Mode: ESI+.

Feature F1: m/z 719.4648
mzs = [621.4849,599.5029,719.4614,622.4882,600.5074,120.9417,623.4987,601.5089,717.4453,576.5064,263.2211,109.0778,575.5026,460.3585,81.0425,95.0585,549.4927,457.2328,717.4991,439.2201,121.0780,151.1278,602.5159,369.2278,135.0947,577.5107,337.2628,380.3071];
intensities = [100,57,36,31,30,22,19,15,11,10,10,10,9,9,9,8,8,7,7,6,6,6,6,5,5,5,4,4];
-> Losses from the precursor: H3PO4 to 621.4849. Best ion formula, uncertain: C39H69NaO8P+. It comes off at 6.3 min.

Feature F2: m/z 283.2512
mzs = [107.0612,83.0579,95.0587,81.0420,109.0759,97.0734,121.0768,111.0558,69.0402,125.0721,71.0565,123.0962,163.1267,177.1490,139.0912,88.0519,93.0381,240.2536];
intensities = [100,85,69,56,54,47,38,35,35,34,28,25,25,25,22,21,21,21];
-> Small ions: 111.0558 C5H7N2O+. It comes off at 6.3 min.

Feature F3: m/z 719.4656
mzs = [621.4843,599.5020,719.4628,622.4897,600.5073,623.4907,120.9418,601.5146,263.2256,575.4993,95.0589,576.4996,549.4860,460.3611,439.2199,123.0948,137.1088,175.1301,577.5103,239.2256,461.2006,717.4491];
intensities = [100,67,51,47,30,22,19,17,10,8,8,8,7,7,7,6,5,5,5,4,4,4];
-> Best ion formula, uncertain: C39H69NaO8P+. It comes off at 6.3 min.

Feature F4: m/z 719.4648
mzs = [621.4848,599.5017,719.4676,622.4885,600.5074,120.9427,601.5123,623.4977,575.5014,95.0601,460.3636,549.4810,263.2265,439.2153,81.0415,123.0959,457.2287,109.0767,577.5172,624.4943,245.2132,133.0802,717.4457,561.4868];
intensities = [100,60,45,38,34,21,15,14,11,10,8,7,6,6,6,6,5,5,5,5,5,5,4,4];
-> Losses from the precursor: H3PO4 to 621.4848. Best ion formula, uncertain: C39H69NaO8P+. It comes off at 6.4 min.

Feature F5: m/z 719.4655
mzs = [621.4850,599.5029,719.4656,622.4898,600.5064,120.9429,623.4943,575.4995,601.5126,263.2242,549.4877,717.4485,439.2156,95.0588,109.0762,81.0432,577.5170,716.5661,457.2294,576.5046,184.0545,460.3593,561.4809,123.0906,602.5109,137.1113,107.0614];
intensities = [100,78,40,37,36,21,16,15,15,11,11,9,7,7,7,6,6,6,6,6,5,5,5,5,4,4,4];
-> Losses from the precursor: H3PO4 to 621.4850. Best ion formula, uncertain: C39H69NaO8P+. It comes off at 6.4 min.

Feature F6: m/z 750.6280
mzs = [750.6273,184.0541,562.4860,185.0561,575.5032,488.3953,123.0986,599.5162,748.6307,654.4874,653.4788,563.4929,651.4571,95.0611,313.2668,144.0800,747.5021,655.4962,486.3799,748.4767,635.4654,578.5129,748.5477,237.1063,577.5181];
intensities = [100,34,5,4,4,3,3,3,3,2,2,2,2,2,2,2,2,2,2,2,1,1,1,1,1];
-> Small ions: 144.0800 C10H10N+, 95.0611 C5H7N2+. It comes off at 6.4 min.

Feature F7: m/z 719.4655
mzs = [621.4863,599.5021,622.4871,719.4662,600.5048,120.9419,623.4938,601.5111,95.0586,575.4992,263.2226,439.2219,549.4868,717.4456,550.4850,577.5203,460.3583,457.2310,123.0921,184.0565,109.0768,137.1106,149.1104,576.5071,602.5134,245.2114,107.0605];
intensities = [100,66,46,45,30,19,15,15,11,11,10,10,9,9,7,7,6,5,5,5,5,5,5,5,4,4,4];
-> Losses from the precursor: H3PO4 to 621.4863. Best ion formula, uncertain: C39H69NaO8P+. It comes off at 6.4 min.

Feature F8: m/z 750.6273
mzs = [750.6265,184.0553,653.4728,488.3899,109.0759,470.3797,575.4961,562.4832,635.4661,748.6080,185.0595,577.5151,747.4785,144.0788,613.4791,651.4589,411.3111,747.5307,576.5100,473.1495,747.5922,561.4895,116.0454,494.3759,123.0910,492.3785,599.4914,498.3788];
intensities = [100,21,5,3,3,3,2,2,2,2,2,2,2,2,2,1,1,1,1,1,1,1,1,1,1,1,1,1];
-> Small ions: 123.0910 C7H11N2+, 109.0759 C6H9N2+. It comes off at 6.4 min.

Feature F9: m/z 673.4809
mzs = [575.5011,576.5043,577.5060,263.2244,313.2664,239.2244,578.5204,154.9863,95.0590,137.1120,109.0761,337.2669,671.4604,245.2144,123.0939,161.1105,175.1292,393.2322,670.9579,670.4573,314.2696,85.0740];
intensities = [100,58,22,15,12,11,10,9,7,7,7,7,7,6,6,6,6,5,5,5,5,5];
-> Losses from the precursor: H3PO4 to 575.5011. C37H70O8P+; most likely C37H69O8P as [M+H]+. No structure assigned. It comes off at 6.5 min.

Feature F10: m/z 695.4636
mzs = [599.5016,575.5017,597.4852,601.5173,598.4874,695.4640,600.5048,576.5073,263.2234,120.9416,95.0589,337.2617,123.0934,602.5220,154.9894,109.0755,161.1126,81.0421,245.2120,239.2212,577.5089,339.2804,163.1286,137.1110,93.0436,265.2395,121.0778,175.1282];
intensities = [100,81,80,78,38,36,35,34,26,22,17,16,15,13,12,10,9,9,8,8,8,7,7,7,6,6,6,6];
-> Losses from the precursor: H3PO4 to 597.4852. A weak lead: PA 36:5, C39H67O8P, [M+H]+. A better scan would help confirm this. It comes off at 6.7 min.

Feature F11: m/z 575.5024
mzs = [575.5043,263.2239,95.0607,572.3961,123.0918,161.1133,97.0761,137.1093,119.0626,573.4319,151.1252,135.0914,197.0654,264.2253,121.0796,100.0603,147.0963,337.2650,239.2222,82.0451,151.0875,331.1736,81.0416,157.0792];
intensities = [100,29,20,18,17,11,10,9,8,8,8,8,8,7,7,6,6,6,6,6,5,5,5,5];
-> Small ions: 123.0918 C7H11N2+, 97.0761 C5H9N2+, 95.0607 C5H7N2+. It comes off at 6.7 min.

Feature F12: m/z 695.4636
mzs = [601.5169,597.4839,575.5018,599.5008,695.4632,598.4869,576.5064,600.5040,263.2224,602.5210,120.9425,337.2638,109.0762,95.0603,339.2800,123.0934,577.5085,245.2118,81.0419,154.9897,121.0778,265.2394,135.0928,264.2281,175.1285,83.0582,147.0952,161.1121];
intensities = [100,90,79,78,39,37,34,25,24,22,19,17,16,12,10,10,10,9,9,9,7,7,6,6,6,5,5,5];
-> Losses from the precursor: H3PO4 to 597.4839. Best ion formula, uncertain: C39H68O8P+. A better scan would help confirm this. It comes off at 6.7 min.

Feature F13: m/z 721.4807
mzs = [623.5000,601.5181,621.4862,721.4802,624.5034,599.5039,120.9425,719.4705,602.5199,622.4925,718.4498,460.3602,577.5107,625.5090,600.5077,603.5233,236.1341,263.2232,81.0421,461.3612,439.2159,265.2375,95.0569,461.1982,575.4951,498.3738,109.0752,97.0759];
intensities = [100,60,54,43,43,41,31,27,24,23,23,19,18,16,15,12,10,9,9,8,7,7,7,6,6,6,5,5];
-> Losses from the precursor: H3PO4 to 623.5000. Best ion formula, uncertain: C39H71NaO8P+. It comes off at 6.7 min.

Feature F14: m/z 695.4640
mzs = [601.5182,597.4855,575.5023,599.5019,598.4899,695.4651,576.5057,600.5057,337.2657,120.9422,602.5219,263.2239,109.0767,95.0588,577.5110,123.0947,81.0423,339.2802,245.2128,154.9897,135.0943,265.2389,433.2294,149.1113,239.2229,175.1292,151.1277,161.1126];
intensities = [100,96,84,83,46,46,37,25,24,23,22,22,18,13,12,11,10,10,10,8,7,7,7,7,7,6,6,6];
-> Losses from the precursor: H3PO4 to 597.4855. Best ion formula, uncertain: C39H68O8P+. A better scan would help confirm this. It comes off at 6.7 min.

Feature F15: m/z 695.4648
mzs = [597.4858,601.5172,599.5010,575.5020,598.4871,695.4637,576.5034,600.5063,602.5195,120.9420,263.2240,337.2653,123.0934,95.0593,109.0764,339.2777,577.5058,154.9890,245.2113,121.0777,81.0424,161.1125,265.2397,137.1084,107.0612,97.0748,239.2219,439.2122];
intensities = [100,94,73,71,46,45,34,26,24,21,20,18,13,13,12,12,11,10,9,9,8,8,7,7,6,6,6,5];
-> Losses from the precursor: H3PO4 to 597.4858. The ion is C39H68O8P+. A better scan would help confirm this. It comes off at 6.8 min.

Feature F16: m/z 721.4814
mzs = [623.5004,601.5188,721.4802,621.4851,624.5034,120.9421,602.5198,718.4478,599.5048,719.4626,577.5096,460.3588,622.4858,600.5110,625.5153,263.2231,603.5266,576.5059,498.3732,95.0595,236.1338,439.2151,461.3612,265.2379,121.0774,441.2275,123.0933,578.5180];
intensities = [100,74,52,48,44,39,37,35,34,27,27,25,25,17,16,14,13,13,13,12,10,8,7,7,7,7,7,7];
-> Losses from the precursor: H3PO4 to 623.5004. Fragments: 625.5153 C39H70NaO4+, 623.5004 C39H68NaO4+, 601.5188 C37H70NaO4+. Best ion formula, uncertain: C39H71NaO8P+. It comes off at 6.8 min.

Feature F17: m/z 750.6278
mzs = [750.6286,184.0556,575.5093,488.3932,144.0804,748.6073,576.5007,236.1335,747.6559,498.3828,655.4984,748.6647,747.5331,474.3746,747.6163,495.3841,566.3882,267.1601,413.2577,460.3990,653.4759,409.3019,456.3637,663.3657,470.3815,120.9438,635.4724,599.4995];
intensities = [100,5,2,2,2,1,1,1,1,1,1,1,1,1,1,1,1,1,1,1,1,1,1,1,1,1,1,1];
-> Best ion formula, uncertain: C45H84NO7+. It comes off at 6.8 min.

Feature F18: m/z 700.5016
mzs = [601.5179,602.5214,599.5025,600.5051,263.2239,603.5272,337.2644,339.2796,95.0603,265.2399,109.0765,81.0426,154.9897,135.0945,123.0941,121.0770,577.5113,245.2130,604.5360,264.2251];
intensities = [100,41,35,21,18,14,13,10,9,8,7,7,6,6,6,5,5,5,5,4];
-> Small ions: 109.0765 C6H9N2+, 95.0603 C5H7N2+. It comes off at 6.8 min.

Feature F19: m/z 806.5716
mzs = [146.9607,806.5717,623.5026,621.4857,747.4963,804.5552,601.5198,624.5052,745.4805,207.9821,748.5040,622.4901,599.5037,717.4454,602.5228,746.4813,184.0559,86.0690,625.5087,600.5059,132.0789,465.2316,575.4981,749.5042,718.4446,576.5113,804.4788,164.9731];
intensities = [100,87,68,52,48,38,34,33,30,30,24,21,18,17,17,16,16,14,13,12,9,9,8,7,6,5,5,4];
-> Losses from the precursor: C3H9N to 747.4963. Best ion formula, uncertain: C46H81NO8P+. It comes off at 6.8 min.

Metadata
Source: Auricula americana
Acquired on: impact HD
Study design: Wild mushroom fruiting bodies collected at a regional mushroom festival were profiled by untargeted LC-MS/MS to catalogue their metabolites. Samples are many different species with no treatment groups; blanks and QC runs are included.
Extract: methanol
Material: mushroom fruiting body tissue
Setting: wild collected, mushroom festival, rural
Study: Mount Pisgah Mushrooms 2019 Samples
Tags: Mushrooms, Mount Pisgah
